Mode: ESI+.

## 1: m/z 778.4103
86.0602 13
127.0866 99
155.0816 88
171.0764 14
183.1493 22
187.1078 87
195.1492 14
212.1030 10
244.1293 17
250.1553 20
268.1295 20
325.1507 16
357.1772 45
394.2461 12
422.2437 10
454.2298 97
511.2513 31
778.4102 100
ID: C35H56N9O11+; most likely C35H55N9O11 as [M+H]+. No structure assigned. Class: Polypeptides. (p = 0.86). tR 2.0 min.
Chance of each structure for C35H55N9O11 [M+H]+: CC(C)CC(NC(=O)C1CCCN1C(=O)CN)C(=O)NCC(=O)N1CCCC1C(=O)N1CC(O)CC1C(=O)NCC(=O)N1CCCC1C(=O)NC(C)C(=O)O (in silico) (0.11) | something else (0.89)
Fragment ions: 778.4102 C35H56N9O11+ precursor | 511.2513 C22H35N6O8+ | 422.2437 C25H32N3O3+ | 357.1772 C15H25N4O6+ | 268.1295 C12H18N3O4+ | 250.1553 C13H20N3O2+ | 244.1293 C10H18N3O4+ | 212.1030 C9H14N3O3+ | 195.1492 C11H19N2O+ | 187.1078 C8H15N2O3+ | 183.1493 C10H19N2O+ | 171.0764 C7H11N2O3+ | 86.0602 C4H8NO+

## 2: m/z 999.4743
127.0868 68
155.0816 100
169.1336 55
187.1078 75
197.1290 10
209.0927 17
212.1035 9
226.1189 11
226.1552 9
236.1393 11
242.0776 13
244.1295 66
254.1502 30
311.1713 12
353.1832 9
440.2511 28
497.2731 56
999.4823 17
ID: Fragments with one fitting formula: 169.1336 C9H17N2O+. No confident formula. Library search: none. tR 2.0 min.

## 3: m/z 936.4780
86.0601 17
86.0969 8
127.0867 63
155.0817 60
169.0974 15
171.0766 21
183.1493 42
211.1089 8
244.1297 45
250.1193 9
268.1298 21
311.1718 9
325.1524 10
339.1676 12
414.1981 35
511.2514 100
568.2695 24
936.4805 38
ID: Ion formula probably C41H66N11O14+. (p = 0.56). tR 2.0 min.
Fragment ions: 936.4805 C41H66N11O14+ precursor | 568.2695 C19H38N9O11+ | 325.1524 C15H17N8O+ | 311.1718 C14H23N4O4+ | 250.1193 C12H16N3O3+ | 244.1297 C10H18N3O4+ | 211.1089 C10H15N2O3+ | 183.1493 C10H19N2O+ | 171.0766 C7H11N2O3+ | 169.0974 C8H13N2O2+ | 86.0969 C5H12N+ | 86.0601 C4H8NO+

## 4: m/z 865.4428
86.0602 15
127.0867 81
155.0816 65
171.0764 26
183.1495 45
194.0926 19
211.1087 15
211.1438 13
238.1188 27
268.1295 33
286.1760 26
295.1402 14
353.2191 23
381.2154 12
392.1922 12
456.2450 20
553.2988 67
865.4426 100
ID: Ion formula probably C38H61N10O13+. (p = 0.56). tR 2.0 min.
Fragment ions: 865.4426 C38H61N10O13+ precursor | 381.2154 C19H25N8O+ | 295.1402 C13H19N4O4+ | 286.1760 C13H24N3O4+ | 268.1295 C12H18N3O4+ | 238.1188 C11H16N3O3+ | 211.1438 C11H19N2O2+ | 211.1087 C10H15N2O3+ | 194.0926 C9H12N3O2+ | 183.1495 C10H19N2O+ | 171.0764 C7H11N2O3+ | 86.0602 C4H8NO+

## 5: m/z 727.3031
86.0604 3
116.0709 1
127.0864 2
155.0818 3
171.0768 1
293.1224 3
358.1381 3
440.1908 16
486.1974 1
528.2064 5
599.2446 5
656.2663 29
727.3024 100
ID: C31H44N8NaO11+; most likely C31H44N8O11 as [M+Na]+. No structure assigned. (p = 0.71). tR 2.0 min.
Fragment ions: 727.3024 C31H44N8NaO11+ precursor | 171.0768 C7H11N2O3+ | 116.0709 C5H10NO2+ | 86.0604 C4H8NO+

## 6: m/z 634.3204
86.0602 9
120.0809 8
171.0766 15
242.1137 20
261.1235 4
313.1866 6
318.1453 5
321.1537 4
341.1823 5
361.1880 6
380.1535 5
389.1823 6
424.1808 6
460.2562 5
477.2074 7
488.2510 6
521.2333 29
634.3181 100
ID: Ion formula probably C27H45N7NaO9+. (p = 0.56). tR 2.0 min.
Fragment ions: 634.3181 C27H45N7NaO9+ precursor | 521.2333 C21H34N6NaO8+ (loss of C6H11NO) | 488.2510 C24H34N5O6+ (loss of C3H11N2NaO3) | 477.2074 C19H30N6NaO7+ (loss of C8H15NO2) | 424.1808 C16H27N5NaO7+ | 341.1823 C15H25N4O5+ | 261.1235 C14H17N2O3+ | 242.1137 C10H16N3O4+ | 171.0766 C7H11N2O3+ | 120.0809 C8H10N+ | 86.0602 C4H8NO+

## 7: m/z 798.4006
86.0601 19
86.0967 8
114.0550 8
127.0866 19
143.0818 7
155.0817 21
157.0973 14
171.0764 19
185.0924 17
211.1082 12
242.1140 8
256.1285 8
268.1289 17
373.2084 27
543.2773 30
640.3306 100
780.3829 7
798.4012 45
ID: Fragments with one fitting formula: 171.0764 C7H11N2O3+, 157.0973 C7H13N2O2+, 143.0818 C6H11N2O2+, 114.0550 C5H8NO2+, 86.0967 C5H12N+, 86.0601 C4H8NO+. No confident formula. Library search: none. tR 2.0 min.

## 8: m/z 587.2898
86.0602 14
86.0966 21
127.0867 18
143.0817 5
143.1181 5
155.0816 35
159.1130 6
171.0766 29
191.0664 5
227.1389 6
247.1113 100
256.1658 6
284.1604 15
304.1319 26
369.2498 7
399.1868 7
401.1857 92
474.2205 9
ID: Ion formula probably C30H43N4O6S+. A better scan would help confirm this. (p = 0.70). tR 2.0 min.
Chance of each structure for C30H42N4O6S [M+H]+: Cc1ncsc1-c1ccc(CNC(=O)C2CC(O)CN2C(=O)C(NC(=O)CCCCCCC(=O)O)C(C)(C)C)cc1 (0.18) | CCOC(=O)CCCCC(=O)NC(C(=O)N1CC(O)CC1C(=O)NCc1ccc(-c2scnc2C)cc1)C(C)(C)C (0.03) | something else (0.79)
Fragment ions: 474.2205 C28H32N3O2S+ (loss of C2H11NO4) | 401.1857 C17H29N4O5S+ (loss of C13H14O) | 369.2498 C18H33N4O4+ | 284.1604 C13H22N3O4+ | 256.1658 C12H22N3O3+ | 227.1389 C11H19N2O3+ | 191.0664 C6H11N2O5+ | 171.0766 C7H11N2O3+ | 159.1130 C7H15N2O2+ | 143.1181 C7H15N2O+ | 143.0817 C6H11N2O2+ | 86.0966 C5H12N+ | 86.0602 C4H8NO+

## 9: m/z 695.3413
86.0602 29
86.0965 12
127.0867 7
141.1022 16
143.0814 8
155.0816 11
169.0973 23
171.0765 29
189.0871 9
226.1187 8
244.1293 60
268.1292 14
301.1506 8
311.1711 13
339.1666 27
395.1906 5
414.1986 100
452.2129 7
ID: Fragments with one fitting formula: 171.0765 C7H11N2O3+, 169.0973 C8H13N2O2+, 143.0814 C6H11N2O2+, 141.1022 C7H13N2O+, 86.0965 C5H12N+, 86.0602 C4H8NO+. No confident formula. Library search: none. tR 2.0 min.

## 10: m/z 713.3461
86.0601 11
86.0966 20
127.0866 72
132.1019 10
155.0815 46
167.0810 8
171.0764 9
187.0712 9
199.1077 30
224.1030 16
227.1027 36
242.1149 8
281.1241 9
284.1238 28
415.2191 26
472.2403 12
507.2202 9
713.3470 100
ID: C30H49N8O12+; most likely C30H48N8O12 as [M+H]+. No structure assigned. (p = 0.77). tR 2.0 min.
Fragment ions: 713.3470 C30H49N8O12+ precursor | 284.1238 C12H18N3O5+ | 242.1149 C11H12N7+ | 227.1027 C10H15N2O4+ | 224.1030 C10H14N3O3+ | 199.1077 C9H15N2O3+ | 187.0712 C7H11N2O4+ | 171.0764 C7H11N2O3+ | 167.0810 C8H11N2O2+ | 132.1019 C6H14NO2+ | 86.0966 C5H12N+ | 86.0601 C4H8NO+

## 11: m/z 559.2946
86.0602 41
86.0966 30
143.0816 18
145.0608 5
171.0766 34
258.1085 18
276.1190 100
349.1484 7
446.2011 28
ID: Fragments with one fitting formula: 171.0766 C7H11N2O3+, 145.0608 C5H9N2O3+, 143.0816 C6H11N2O2+, 86.0966 C5H12N+, 86.0602 C4H8NO+. No confident formula. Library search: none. tR 2.0 min.

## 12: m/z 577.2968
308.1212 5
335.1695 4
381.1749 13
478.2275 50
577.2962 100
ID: C25H42N6NaO8+; most likely C25H42N6O8 as [M+Na]+. No structure assigned. (p = 0.80). tR 2.0 min.
Fragment ions: 577.2962 C25H42N6NaO8+ precursor | 478.2275 C20H33N5NaO7+ (loss of C5H9NO) | 381.1749 C15H26N4NaO6+ (loss of C10H16N2O2)

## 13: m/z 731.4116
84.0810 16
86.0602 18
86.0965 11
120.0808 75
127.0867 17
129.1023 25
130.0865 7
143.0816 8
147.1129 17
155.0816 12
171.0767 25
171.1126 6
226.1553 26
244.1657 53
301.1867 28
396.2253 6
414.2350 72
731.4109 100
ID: C35H55N8O9+; most likely C35H54N8O9 as [M+H]+. No structure assigned. (p = 0.74). tR 2.1 min.
Fragment ions: 731.4109 C35H55N8O9+ precursor | 414.2350 C18H32N5O6+ | 396.2253 C18H30N5O5+ | 301.1867 C13H25N4O4+ | 244.1657 C11H22N3O3+ | 226.1553 C11H20N3O2+ | 171.1126 C8H15N2O2+ | 171.0767 C7H11N2O3+ | 147.1129 C6H15N2O2+ | 143.0816 C6H11N2O2+ | 130.0865 C6H12NO2+ | 129.1023 C6H13N2O+ | 120.0808 C8H10N+ | 86.0965 C5H12N+ | 86.0602 C4H8NO+ | 84.0810 C5H10N+

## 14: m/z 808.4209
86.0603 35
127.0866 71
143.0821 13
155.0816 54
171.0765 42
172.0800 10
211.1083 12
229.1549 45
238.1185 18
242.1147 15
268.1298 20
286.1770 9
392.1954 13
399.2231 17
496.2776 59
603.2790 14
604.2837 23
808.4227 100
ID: Ion formula probably C36H58N9O12+. (p = 0.76). tR 2.1 min.
Fragment ions: 808.4227 C36H58N9O12+ precursor | 392.1954 C19H22N9O+ | 238.1185 C11H16N3O3+ | 229.1549 C11H21N2O3+ | 211.1083 C10H15N2O3+ | 171.0765 C7H11N2O3+ | 143.0821 C6H11N2O2+ | 86.0603 C4H8NO+

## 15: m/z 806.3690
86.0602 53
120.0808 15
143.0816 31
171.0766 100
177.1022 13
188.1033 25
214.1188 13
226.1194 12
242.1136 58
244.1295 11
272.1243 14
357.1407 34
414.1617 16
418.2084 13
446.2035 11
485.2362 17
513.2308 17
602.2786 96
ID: C35H52N9O13+; most likely C35H51N9O13 as [M+H]+. No structure assigned. (p = 0.78). tR 2.1 min.
Chance of each structure for C35H51N9O13 [M+H]+: CC(NC(=O)C(NC(=O)CNC(=O)C(CC(=O)O)NC(=O)C(C)NC(=O)CNC(=O)C1CC(O)CN1C(=O)C(Cc1ccccc1)NC(=O)CN)C(C)C)C(=O)O (in silico) (0.14) | something else (0.86)
Fragment ions: 602.2786 C24H40N7O11+ | 272.1243 C11H18N3O5+ | 244.1295 C10H18N3O4+ | 242.1136 C10H16N3O4+ | 226.1194 C10H16N3O3+ | 214.1188 C9H16N3O3+ | 188.1033 C7H14N3O3+ | 177.1022 C10H13N2O+ | 171.0766 C7H11N2O3+ | 143.0816 C6H11N2O2+ | 120.0808 C8H10N+ | 86.0602 C4H8NO+

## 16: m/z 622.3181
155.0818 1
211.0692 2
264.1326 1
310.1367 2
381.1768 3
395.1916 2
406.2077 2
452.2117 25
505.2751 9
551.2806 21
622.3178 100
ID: C26H45N7NaO9+; most likely C26H45N7O9 as [M+Na]+. No structure assigned. Another ion of the same compound would help confirm this. (p = 0.81). tR 2.1 min.
Fragment ions: 622.3178 C26H45N7NaO9+ precursor | 551.2806 C23H40N6NaO8+ (loss of C3H5NO) | 505.2751 C22H38N6NaO6+ (loss of C4H7NO3) | 381.1768 C17H25N4O6+ | 264.1326 C11H19N3NaO3+ | 211.0692 C7H12N2NaO4+

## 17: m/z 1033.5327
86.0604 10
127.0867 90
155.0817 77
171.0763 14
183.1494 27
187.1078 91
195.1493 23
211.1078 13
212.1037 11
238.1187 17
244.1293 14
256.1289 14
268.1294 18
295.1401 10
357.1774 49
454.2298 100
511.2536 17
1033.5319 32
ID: Fragments with one fitting formula: 171.0763 C7H11N2O3+, 86.0604 C4H8NO+. No confident formula. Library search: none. tR 2.1 min.

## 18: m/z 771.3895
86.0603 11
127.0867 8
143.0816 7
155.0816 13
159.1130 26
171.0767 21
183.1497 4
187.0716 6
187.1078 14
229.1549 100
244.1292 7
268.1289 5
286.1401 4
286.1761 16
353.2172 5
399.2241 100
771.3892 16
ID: Ion formula probably C33H55N8O13+. (p = 0.54). tR 2.1 min.
Fragment ions: 771.3892 C33H55N8O13+ precursor | 353.2172 C16H33O8+ | 286.1761 C13H24N3O4+ | 286.1401 C12H20N3O5+ | 268.1289 C12H18N3O4+ | 244.1292 C10H18N3O4+ | 229.1549 C11H21N2O3+ | 187.1078 C8H15N2O3+ | 187.0716 C7H11N2O4+ | 183.1497 C10H19N2O+ | 171.0767 C7H11N2O3+ | 159.1130 C7H15N2O2+ | 143.0816 C6H11N2O2+ | 86.0603 C4H8NO+

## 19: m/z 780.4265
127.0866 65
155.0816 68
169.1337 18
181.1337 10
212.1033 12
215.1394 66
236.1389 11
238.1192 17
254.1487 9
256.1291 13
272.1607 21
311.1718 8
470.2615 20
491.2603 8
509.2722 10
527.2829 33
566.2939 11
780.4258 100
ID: C35H58N9O11+; most likely C35H57N9O11 as [M+H]+. No structure assigned. (p = 0.78). tR 2.1 min.
Chance of each structure for C35H57N9O11 [M+H]+: CC(C)C(NC(=O)C1CCCN1C(=O)CNC(=O)C(NC(=O)C1CCCN1C(=O)CNC(=O)C(NC(=O)C1CCCN1C(=O)CN)C(C)C)C(C)O)C(=O)O (in silico) (0.21) | something else (0.79)
Fragment ions: 780.4258 C35H58N9O11+ precursor | 566.2939 C25H40N7O8+ | 527.2829 C23H39N6O8+ | 272.1607 C12H22N3O4+ | 256.1291 C11H18N3O4+ | 254.1487 C10H18N6O2+• | 238.1192 C11H16N3O3+ | 236.1389 C12H18N3O2+ | 215.1394 C10H19N2O3+ | 212.1033 C9H14N3O3+ | 181.1337 C10H17N2O+ | 169.1337 C9H17N2O+

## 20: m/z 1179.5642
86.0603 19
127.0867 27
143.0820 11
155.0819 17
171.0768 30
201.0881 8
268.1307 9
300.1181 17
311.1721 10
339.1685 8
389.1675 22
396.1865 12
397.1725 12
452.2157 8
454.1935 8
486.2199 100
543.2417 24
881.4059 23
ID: Fragments with one fitting formula: 171.0768 C7H11N2O3+, 143.0820 C6H11N2O2+, 86.0603 C4H8NO+. No confident formula. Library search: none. tR 2.1 min.

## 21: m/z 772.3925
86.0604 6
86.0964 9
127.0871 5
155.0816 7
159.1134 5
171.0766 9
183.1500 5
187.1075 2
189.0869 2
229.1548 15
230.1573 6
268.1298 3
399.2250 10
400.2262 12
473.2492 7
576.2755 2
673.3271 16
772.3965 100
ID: Fragments with one fitting formula: 171.0766 C7H11N2O3+, 159.1134 C7H15N2O2+, 86.0964 C5H12N+, 86.0604 C4H8NO+. No confident formula. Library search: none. tR 2.2 min.

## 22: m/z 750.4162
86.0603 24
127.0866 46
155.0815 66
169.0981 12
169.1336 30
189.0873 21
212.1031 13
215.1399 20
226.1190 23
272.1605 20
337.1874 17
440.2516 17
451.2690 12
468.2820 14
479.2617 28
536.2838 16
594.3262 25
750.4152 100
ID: C34H56N9O10+; most likely C34H55N9O10 as [M+H]+. No structure assigned. (p = 0.86). tR 2.2 min.
Chance of each structure for C34H55N9O10 [M+H]+: CC(NC(=O)C1CCCN1C(=O)CN)C(=O)NCC(=O)N1CCCC1C(=O)NC(C(=O)NCC(=O)N1CCCC1C(=O)NC(C(=O)O)C(C)C)C(C)C (in silico) (0.21) | something else (0.79)
Fragment ions: 750.4152 C34H56N9O10+ precursor | 536.2838 C24H38N7O7+ | 451.2690 C25H39O7+ | 272.1605 C12H22N3O4+ | 226.1190 C10H16N3O3+ | 215.1399 C10H19N2O3+ | 212.1031 C9H14N3O3+ | 189.0873 C7H13N2O4+ | 169.1336 C9H17N2O+ | 169.0981 C8H13N2O2+ | 86.0603 C4H8NO+

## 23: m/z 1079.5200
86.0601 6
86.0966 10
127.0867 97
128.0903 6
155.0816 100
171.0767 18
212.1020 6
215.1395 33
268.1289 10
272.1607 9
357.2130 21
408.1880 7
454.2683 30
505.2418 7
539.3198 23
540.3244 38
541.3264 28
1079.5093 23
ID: Fragments with one fitting formula: 171.0767 C7H11N2O3+, 86.0966 C5H12N+, 86.0601 C4H8NO+. No confident formula. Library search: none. tR 2.2 min.

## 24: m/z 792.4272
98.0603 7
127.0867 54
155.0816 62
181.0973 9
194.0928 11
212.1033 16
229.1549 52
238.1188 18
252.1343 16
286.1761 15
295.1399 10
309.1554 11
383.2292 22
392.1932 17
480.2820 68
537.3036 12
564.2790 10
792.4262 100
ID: Ion formula probably C36H58N9O11+. (p = 0.77). tR 2.2 min.
Fragment ions: 792.4262 C36H58N9O11+ precursor | 286.1761 C13H24N3O4+ | 252.1343 C12H18N3O3+ | 238.1188 C11H16N3O3+ | 229.1549 C11H21N2O3+ | 212.1033 C9H14N3O3+ | 194.0928 C9H12N3O2+ | 181.0973 C9H13N2O2+ | 98.0603 C5H8NO+

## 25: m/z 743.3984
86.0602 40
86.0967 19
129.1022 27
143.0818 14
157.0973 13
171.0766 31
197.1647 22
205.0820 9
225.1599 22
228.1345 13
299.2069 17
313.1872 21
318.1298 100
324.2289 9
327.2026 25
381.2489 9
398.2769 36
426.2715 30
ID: Fragments with one fitting formula: 171.0766 C7H11N2O3+, 157.0973 C7H13N2O2+, 143.0818 C6H11N2O2+, 129.1022 C6H13N2O+, 86.0967 C5H12N+, 86.0602 C4H8NO+. No confident formula. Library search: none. tR 2.2 min.

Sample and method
Sample origin: Pseudomonas sp. 1606 and Bacillus
Mass spectrometer: Q Exactive
Preparation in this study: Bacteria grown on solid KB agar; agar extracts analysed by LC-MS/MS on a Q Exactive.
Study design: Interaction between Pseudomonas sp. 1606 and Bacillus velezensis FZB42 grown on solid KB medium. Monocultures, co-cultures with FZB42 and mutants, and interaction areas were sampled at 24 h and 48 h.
Strain: FZB42
Time: 24 h
Title: Pseud Bac interaction
